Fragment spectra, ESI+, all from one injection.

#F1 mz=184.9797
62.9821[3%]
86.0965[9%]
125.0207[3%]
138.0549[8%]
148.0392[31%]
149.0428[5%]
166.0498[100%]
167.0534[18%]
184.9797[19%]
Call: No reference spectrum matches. No confident formula. Retention time: 0.4 min.

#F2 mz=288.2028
60.0561[17%]
70.0654[50%] C4H8N+
84.0809[5%] C5H10N+
86.0965[10%] C5H12N+
87.9770[15%]
90.9767[23%]
112.0866[5%] C5H10N3+
175.1188[50%] C6H15N4O2+
271.1769[13%] C12H23N4O3+ (NH3 lost)
288.2025[100%] precursor
Call: [M+H]+ of C12H25N5O3; a weak lead is CCC(C)C(NC(=O)C(N)CCCN=C(N)N)C(=O)O or something close to it. Estimated probability 0.67. Retention time: 0.4 min.
Candidates for C12H25N5O3 [M+H]+, with the chance of each: Arginylleucine, CC(C)CC(NC(=O)C(N)CCCNC(=N)N)C(=O)O (0.23); CCC(C)C(NC(=O)C(N)CCCN=C(N)N)C(=O)O (0.03); not listed (0.74)

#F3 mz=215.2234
70.0654[34%] C4H8N+
84.0809[100%] C5H10N+
84.9597[6%]
86.0963[6%] C5H12N+
101.0594[6%]
127.1229[20%] C7H15N2+ (C4H12N2 lost)
129.1385[10%] C7H17N2+ (C4H10N2 lost)
155.1426[5%]
157.0260[32%]
176.9382[6%]
Call: C11H27N4+; most likely C11H26N4 as [M+H]+. No structure assigned. Estimated probability 0.80. Retention time: 0.4 min.
Candidates for C11H26N4 [M+H]+, with the chance of each: C=NCCCNCCCCNCCCN (0.25); 1,4,8,12-tetrazacyclopentadecane, C1CNCCCNCCNCCCNC1 (0.03); not listed (0.72)

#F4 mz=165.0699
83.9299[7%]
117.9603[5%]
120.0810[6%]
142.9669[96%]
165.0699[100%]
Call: Best ion formula, uncertain: C13H9+. Possibly formed in the source. Retention time: 2.0 min.

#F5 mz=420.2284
83.0857[5%] C6H11+
126.0914[8%] C7H12NO+
295.1434[100%] C18H19N2O2+
296.1472[11%]
420.2298[12%] precursor
Call: C25H30N3O3+; most likely C25H29N3O3 as [M+H]+. No structure assigned. Estimated probability 0.70. Retention time: 3.8 min.

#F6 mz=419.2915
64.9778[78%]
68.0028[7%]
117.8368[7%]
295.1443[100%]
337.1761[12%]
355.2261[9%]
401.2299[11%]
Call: Ion formula C27H40NaO2+; adduct and structure open. This ion alone may not settle the call. Much of the strong signal is not assigned to this ion. Retention time: 4.0 min.

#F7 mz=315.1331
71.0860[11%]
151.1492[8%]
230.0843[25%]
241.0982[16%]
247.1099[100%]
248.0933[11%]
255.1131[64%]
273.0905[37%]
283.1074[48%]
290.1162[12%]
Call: Best ion formula, uncertain: C17H19N2O4+. This scan alone may not settle the call. Retention time: 4.2 min.

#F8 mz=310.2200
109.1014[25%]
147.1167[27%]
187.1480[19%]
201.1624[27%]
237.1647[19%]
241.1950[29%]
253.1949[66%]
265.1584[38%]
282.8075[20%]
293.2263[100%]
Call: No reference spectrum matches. No confident formula. Small ions: 147.1167 C11H15+, 109.1014 C8H13+. Retention time: 4.5 min.

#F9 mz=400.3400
60.0812[14%] C3H10N+
85.0284[100%] C4H5O2+
219.2444[3%]
223.2266[3%]
383.3282[6%]
400.3424[46%] precursor
Call: Best ion formula, uncertain: C23H46NO4+. This scan alone may not settle the call. Estimated probability 0.82. Retention time: 6.9 min.

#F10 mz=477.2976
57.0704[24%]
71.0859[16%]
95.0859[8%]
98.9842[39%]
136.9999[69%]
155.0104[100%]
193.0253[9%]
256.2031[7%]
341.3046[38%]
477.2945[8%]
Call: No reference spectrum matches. Ranked ion formulas (unconfirmed): C24H46O7P+, score 0.57. If right, neutral C24H45O7P, [M+H]+. Assuming C24H46O7P+: peaks explained: 341.3046 C21H41O3+, 193.0253 C6H10O5P+, 155.0104 C3H8O5P+, 136.9999 C3H6O4P+, 98.9842 H4O4P+, 95.0859 C7H11+, 71.0859 C5H11+, 57.0704 C4H9+. Retention time: 7.2 min.

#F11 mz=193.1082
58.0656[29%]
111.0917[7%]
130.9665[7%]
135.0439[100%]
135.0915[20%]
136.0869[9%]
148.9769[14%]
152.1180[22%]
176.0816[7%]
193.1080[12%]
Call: Best ion formula, uncertain: C9H13N4O+. This ion alone may not settle the call. Retention time: 11.8 min.

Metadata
Species: Rattus norvegicus
Instrument: Q Exactive
Study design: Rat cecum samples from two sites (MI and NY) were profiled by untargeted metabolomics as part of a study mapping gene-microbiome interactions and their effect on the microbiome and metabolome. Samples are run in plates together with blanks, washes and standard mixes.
Material: cecum
Method: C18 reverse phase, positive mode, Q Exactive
Setting: site NY
Extract: 50% MeOH
Study: CMI - SEED - Cecum Metabolomics
Tags: rat, cecum, SEED, CMI
